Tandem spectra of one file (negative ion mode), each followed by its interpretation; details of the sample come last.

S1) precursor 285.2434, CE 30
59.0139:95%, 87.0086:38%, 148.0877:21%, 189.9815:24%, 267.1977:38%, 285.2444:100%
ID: Ion formula probably C17H33O3-. A better scan would help confirm this. The spectrum may be mixed. Retention time: 3.5 min.
Annotated peaks: 59.0139: C2H3O2-; 87.0086: C3H3O3-; 285.2444: precursor

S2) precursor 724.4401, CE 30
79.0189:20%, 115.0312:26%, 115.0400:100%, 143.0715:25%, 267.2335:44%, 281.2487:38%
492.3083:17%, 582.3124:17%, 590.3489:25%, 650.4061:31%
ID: Unassigned. Retention time: 3.5 min.

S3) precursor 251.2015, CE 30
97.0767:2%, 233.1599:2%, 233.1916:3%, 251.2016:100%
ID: Likely formula C16H28O2 ([M-H]-, ion C16H27O2-). Retention time: 3.5 min.

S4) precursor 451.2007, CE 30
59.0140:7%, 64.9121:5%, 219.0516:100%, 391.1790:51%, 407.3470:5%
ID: Losses from the precursor: C2H4O2 to 391.1790. Ranked ion formulas (unconfirmed): C20H35O9S- (82% of fragment height). Retention time: 3.5 min.

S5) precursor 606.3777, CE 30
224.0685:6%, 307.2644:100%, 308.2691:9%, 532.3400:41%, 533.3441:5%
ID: Tentatively the lipid LPC 20:2 (C28H54NO7P, [M+CH3COO]-). Retention time: 3.5 min.
Annotated peaks: 224.0685: C7H15NO5P-; 307.2644: C20H35O2-; 532.3400: C27H51NO7P-

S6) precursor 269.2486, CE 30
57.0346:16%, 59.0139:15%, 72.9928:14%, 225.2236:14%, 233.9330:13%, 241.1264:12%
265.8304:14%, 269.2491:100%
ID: Ion formula probably C17H33O2-. May be an in-source fragment. The spectrum may be mixed. Retention time: 3.5 min.

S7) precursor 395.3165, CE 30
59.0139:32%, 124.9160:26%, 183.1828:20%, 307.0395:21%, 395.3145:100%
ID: Ion formula probably C24H43O4-. Retention time: 3.6 min.

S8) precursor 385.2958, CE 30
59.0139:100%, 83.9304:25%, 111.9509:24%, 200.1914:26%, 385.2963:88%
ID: Ion formula C22H41O5-; adduct and structure open. A better scan would help confirm this. The spectrum may be mixed. Retention time: 3.6 min.
Annotated peaks: 59.0139: C2H3O2-; 385.2963: precursor

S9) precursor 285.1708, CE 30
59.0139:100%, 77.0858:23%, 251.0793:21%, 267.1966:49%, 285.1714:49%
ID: Ion formula probably C15H25O5-. A better scan would help confirm this. The spectrum may be mixed. Retention time: 3.6 min.
Annotated peaks: 59.0139: C2H3O2-; 285.1714: precursor

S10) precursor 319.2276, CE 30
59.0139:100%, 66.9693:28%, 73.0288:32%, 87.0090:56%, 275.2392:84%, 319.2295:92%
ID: Likely formula C20H32O3 ([M-H]-, ion C20H31O3-). The spectrum may be mixed. Retention time: 3.6 min.
Annotated peaks: 59.0139: C2H3O2-; 73.0288: C3H5O2-; 87.0090: C3H3O3-; 319.2295: precursor

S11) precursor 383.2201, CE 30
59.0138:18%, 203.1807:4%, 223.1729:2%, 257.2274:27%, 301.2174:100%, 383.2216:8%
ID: Ion formula probably C24H31O4-. Retention time: 3.6 min.
Annotated peaks: 59.0138: C2H3O2-; 203.1807: C15H23-; 301.2174: C20H29O2-; 383.2216: precursor

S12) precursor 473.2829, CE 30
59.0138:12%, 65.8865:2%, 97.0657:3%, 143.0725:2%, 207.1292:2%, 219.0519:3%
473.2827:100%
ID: Not annotated. Retention time: 3.6 min.

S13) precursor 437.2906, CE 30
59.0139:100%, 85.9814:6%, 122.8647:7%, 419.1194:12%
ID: Ion formula probably C25H41O6-. The spectrum may be mixed. Retention time: 3.6 min.
Annotated peaks: 59.0139: C2H3O2-

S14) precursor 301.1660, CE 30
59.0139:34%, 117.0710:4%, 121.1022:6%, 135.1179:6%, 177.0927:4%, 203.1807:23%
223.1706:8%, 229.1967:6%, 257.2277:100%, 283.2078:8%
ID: Ion formula C15H25O6-; adduct and structure open. A better scan would help confirm this. The spectrum may be mixed. Retention time: 3.6 min.

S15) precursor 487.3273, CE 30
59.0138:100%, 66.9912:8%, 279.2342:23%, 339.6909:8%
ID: Ion formula probably C26H47O8-. Retention time: 3.6 min.
Annotated peaks: 59.0138: C2H3O2-

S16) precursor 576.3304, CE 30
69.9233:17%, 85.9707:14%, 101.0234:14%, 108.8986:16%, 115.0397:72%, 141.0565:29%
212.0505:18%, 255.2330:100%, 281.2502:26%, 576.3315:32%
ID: Ion formula probably C28H51NO9P-. Retention time: 3.6 min.
Annotated peaks: 115.0397: C5H7O3-; 141.0565: C7H9O3-; 255.2330: C16H31O2-; 576.3315: precursor

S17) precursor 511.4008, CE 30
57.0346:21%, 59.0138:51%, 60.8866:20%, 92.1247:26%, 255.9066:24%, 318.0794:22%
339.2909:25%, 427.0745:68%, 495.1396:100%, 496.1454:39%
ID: Ion formula probably C30H55O6-. A better scan would help confirm this. Much of the strong signal is not assigned to this ion. The spectrum may be mixed. Retention time: 3.6 min.

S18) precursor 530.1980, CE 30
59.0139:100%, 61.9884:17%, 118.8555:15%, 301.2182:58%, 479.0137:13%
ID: Unassigned. Retention time: 3.6 min.

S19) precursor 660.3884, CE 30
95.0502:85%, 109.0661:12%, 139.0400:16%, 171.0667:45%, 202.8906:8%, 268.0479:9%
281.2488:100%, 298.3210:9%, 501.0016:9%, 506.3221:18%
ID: Ion formula probably C33H59NO10P-. Retention time: 3.6 min.
Annotated peaks: 95.0502: C6H7O-; 109.0661: C7H9O-; 139.0400: C7H7O3-; 171.0667: C8H11O4-; 281.2488: C18H33O2-

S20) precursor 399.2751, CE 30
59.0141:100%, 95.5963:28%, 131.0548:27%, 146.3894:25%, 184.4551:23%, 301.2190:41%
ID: Ion formula probably C22H39O6-. The spectrum may be mixed. Retention time: 3.6 min.

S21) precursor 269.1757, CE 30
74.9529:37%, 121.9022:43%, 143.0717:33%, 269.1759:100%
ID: Ion formula probably C15H25O4-. The spectrum may be mixed. Retention time: 3.6 min.

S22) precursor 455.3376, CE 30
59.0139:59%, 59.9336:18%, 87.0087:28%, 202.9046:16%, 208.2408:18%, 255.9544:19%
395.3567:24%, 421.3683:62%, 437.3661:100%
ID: Ion formula probably C26H47O6-. Another ion of the same compound would help confirm this. Much of the strong signal is not assigned to this ion. The spectrum may be mixed. Retention time: 3.6 min.

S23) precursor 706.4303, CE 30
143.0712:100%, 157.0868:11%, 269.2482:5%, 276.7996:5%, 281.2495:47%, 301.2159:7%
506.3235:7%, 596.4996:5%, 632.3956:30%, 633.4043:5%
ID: Ion formula probably C35H65NO11P-. Retention time: 3.6 min.
Annotated peaks: 143.0712: C7H11O3-; 157.0868: C8H13O3-; 269.2482: C17H33O2-; 281.2495: C18H33O2-

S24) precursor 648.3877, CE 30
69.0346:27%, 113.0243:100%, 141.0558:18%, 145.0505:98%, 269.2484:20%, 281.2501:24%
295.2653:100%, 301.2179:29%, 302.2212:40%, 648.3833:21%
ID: Tentatively the lipid PC 24:2;O2 (C32H60NO10P, [M-H]-). Retention time: 3.6 min.
Annotated peaks: 69.0346: C4H5O-; 113.0243: C5H5O3-; 141.0558: C7H9O3-; 145.0505: C6H9O4-; 269.2484: C17H33O2-; 295.2653: C19H35O2-; 301.2179: C20H29O2-; 648.3833: precursor

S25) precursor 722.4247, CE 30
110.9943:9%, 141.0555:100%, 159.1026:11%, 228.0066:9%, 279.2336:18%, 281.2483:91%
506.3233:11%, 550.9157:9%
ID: Ion formula probably C35H65NO12P-. Another ion of the same compound would help confirm this. Retention time: 3.6 min.
Annotated peaks: 110.9943: CH3O6-; 141.0555: C7H9O3-; 159.1026: C8H15O3-; 228.0066: C8H7NO5P-; 279.2336: C18H31O2-; 281.2483: C18H33O2-

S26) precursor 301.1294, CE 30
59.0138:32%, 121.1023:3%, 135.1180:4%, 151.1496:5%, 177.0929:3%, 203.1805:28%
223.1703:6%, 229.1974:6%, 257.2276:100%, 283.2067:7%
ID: Ion formula probably C14H21O7-. A better scan would help confirm this. The spectrum may be mixed. Retention time: 3.6 min.

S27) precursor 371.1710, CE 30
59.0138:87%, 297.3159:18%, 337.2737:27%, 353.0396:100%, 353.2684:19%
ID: Ion formula probably C18H27O8-. A better scan would help confirm this. Much of the strong signal is not assigned to this ion. The spectrum may be mixed. Retention time: 3.6 min.

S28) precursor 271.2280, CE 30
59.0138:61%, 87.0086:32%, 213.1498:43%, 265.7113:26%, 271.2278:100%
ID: Ion formula C16H31O3-; adduct and structure open. A better scan would help confirm this. Retention time: 3.6 min.
Annotated peaks: 59.0138: C2H3O2-; 87.0086: C3H3O3-; 213.1498: C12H21O3-; 271.2278: precursor

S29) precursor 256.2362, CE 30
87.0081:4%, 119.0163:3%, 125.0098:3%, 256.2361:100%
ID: Ion formula probably C16H31O2-. What was isolated is the M+1 isotope of that ion. Retention time: 3.6 min.

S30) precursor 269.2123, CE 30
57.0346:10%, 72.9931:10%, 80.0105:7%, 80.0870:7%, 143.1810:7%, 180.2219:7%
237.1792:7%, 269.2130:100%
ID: Ion formula probably C16H29O3-. A better scan would help confirm this. The spectrum may be mixed. Retention time: 3.7 min.

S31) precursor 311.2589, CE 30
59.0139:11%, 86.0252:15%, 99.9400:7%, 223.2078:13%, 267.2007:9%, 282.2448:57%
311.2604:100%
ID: Ion formula probably C19H35O3-. A better scan would help confirm this. The spectrum may be mixed. Retention time: 3.7 min.

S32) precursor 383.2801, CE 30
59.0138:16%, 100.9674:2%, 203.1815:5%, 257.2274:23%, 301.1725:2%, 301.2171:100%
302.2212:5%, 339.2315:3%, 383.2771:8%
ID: Ion formula probably C22H39O5-. A better scan would help confirm this. The spectrum may be mixed. Retention time: 3.7 min.
Annotated peaks: 59.0138: C2H3O2-; 203.1815: C15H23-; 257.2274: C19H29-; 301.2171: C20H29O2-; 383.2771: precursor

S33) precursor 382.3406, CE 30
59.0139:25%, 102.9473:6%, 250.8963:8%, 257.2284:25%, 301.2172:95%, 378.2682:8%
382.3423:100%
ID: Ion formula probably C24H45O3-. What was isolated is the M+1 isotope of that ion. Retention time: 3.7 min.

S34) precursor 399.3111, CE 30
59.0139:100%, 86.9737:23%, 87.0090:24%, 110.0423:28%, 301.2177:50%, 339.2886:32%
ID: Ion formula probably C23H43O5-. The spectrum may be mixed. Retention time: 3.7 min.
Annotated peaks: 59.0139: C2H3O2-; 87.0090: C3H3O3-; 301.2177: C20H29O2-

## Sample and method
Species: Caenorhabditis elegans
Instrument: Thermo Orbitrap ID-X Tribrid
Medium: NGM plates with OP50, 51 mM NaCl
Genotype: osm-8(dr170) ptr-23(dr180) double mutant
Time: day 1 adult
Material: whole worms (day 1 adults)
Method: negative mode lipidomics, C18
Run details: sample source: C.Elegans tissue
Study: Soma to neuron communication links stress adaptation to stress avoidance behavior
